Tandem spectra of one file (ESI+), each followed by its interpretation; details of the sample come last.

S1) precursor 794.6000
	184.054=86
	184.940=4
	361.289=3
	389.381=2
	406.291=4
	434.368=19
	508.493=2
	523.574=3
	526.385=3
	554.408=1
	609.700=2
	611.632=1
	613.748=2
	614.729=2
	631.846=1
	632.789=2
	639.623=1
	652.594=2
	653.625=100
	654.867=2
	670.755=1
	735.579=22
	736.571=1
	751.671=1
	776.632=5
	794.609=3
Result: Ion formula probably C46H85NO7P+. A better scan would help confirm this. Observed at 3318 s.

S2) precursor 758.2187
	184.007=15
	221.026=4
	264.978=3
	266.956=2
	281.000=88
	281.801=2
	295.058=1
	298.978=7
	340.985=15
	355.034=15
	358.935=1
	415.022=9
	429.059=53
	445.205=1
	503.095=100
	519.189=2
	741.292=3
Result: Likely siloxane background ion. A better scan would help confirm this. Estimated probability 0.93. Observed at 3323 s.

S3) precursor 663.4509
	439.201=17 "C26H32O4P+"
	495.263=100 "C30H40O4P+"
	551.326=57 "C34H48O4P+"
	607.388=18 "C38H56O4P+ loss of C4H8"
	663.452=4 "C42H64O4P+ precursor"
Result: Likely Tris(2,4-di-tert-butylphenyl)phosphate, CC(C)(C)c1ccc(OP(=O)(Oc2ccc(C(C)(C)C)cc2C(C)(C)C)Oc2ccc(C(C)(C)C)cc2C(C)(C)C)c(C(C)(C)C)c1 or a close isomer (C42H63O4P, [M+H]+). Estimated probability 0.75. Observed at 3324 s.
Possible structures for C42H63O4P [M+H]+ (probability): Tris(2,4-di-tert-butylphenyl)phosphate, CC(C)(C)c1ccc(OP(=O)(Oc2ccc(C(C)(C)C)cc2C(C)(C)C)Oc2ccc(C(C)(C)C)cc2C(C)(C)C)c(C(C)(C)C)c1, p=40% | tris(3,5-ditert-butylphenyl) phosphate, CC(C)(C)c1cc(OP(=O)(Oc2cc(C(C)(C)C)cc(C(C)(C)C)c2)Oc2cc(C(C)(C)C)cc(C(C)(C)C)c2)cc(C(C)(C)C)c1, p=4% | none of these, p=56%

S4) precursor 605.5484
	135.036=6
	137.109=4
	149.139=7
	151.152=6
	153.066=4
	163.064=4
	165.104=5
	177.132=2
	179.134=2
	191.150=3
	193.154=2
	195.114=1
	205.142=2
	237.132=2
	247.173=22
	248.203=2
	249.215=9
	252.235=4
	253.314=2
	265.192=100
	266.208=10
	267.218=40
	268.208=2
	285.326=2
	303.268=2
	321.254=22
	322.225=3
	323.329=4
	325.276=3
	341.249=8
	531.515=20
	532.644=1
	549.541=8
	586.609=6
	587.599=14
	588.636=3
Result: Ion formula C39H73O4+; adduct and structure open. A better scan would help confirm this. Observed at 3338 s.

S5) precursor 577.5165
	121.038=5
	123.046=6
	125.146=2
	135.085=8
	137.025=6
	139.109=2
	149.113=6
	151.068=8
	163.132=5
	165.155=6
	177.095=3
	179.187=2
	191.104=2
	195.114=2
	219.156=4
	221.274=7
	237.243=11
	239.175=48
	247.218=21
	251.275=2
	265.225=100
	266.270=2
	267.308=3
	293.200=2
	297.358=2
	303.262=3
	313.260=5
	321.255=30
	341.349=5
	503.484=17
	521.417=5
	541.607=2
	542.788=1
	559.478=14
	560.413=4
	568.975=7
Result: Ion formula C37H69O4+; adduct and structure open. A better scan would help confirm this. Some main peaks are unassigned, so the spectrum may be mixed. Observed at 3343 s.

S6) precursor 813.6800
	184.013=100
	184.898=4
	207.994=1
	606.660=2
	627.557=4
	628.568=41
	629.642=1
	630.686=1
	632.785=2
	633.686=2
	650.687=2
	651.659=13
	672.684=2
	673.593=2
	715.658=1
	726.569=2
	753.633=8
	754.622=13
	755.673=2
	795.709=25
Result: Tentatively the lipid SM 42:2;O2 (C47H93N2O6P, [M+H]+). Estimated probability 0.62. Observed at 3348 s.

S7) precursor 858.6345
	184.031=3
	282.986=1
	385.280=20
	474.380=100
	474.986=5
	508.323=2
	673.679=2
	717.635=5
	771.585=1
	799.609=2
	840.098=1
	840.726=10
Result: Ion formula C51H89NO7P+; adduct and structure open. A better scan would help confirm this. Estimated probability 0.96. Observed at 3352 s.

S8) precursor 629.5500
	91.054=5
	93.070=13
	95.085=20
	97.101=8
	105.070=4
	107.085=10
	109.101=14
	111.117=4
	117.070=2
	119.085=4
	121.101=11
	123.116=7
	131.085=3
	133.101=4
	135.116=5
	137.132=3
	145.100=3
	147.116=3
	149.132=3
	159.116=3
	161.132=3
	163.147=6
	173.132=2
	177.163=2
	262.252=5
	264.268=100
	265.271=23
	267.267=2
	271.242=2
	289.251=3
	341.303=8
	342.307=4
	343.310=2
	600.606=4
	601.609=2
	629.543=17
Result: Low-mass fragments fit 163.147 C12H19+, 135.116 C10H15+, 123.116 C9H15+, 121.101 C9H13+, 109.101 C8H13+, 107.085 C8H11+, 97.101 C7H13+, 95.085 C7H11+, 93.070 C7H9+. Observed at 3352 s.

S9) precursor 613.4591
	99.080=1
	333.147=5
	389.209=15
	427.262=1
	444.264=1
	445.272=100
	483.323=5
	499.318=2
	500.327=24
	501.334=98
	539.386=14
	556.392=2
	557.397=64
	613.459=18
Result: Formula candidates: C42H61O3+, score 0.78. The first would be C42H60O3 as [M+H]+. Under C42H61O3+: main product ions: 557.397 C38H53O3+, 539.386 C38H51O2+, 501.334 C34H45O3+, 483.323 C34H43O2+, 445.272 C30H37O3+, 389.209 C26H29O3+, 333.147 C22H21O3+. Losses from the precursor: C4H8 to 557.397. Observed at 3359 s.

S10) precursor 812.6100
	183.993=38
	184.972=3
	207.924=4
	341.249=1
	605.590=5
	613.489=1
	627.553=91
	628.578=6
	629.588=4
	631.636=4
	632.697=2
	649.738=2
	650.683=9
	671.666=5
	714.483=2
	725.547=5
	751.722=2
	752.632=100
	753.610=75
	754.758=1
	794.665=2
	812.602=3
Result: Ion formula probably C44H88NNaO8P+. Observed at 3371 s.

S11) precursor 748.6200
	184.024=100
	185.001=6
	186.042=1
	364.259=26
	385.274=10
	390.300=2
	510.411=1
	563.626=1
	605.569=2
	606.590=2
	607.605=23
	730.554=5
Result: Ion formula probably C42H87NO7P+. A better scan would help confirm this. Observed at 3375 s.

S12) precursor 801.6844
	184.000=100 "C3H7NO6P+"
	184.995=13 "C2H6N2O6P+"
	418.333=1
	603.553=5
	617.587=2
	640.671=9 "C45H86N+"
	661.637=12
	679.706=1
	743.548=1
	759.581=9
	760.644=2
	783.864=2
	784.707=16
Result: Probably SM 41:1;O2, C46H93N2O6P, as [M+H]+. A better scan would help confirm this. Estimated probability 0.70. Observed at 3377 s.

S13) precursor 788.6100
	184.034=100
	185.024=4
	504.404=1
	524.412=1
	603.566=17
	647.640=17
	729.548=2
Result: Ion formula probably C44H87NO8P+. A better scan would help confirm this. Observed at 3398 s.

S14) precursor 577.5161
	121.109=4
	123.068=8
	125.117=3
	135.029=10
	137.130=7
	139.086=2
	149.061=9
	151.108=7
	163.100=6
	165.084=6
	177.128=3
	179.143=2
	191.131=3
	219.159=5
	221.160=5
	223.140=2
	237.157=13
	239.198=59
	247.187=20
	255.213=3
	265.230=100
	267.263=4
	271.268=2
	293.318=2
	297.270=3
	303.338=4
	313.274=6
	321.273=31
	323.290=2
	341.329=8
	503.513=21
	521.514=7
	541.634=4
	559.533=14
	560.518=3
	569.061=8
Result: Ion formula C37H69O4+; adduct and structure open. A better scan would help confirm this. Observed at 3412 s.

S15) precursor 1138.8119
	634.762=18
	652.692=100 "C43H90NO2+"
	653.497=2
	814.768=17
	976.770=28
	1121.009=4
Result: Ion formula probably C60H116NO18+. A better scan would help confirm this. Estimated probability 0.70. Observed at 3414 s.

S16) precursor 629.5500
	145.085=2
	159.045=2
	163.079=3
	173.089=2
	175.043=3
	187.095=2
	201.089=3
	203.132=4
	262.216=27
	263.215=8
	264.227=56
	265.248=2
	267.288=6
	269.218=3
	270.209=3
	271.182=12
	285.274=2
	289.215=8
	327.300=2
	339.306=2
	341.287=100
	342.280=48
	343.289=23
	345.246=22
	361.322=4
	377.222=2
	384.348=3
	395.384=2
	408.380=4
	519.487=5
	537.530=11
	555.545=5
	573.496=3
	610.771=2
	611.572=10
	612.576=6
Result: Ion formula probably C41H73O4+. This spectrum alone may not be enough to confirm it. Observed at 3415 s.

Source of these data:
Species: Homo sapiens
MS platform: LTQ Orbitrap Velos
Preparation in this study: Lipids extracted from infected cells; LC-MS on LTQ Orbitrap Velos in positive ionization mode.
Treatment: mock infection
Method: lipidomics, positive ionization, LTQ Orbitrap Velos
Time: 24 h post-infection
Strain: 2B4
Dose: MOI 5
Material: cells
Dataset: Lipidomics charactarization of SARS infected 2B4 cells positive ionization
Tags: proteomics
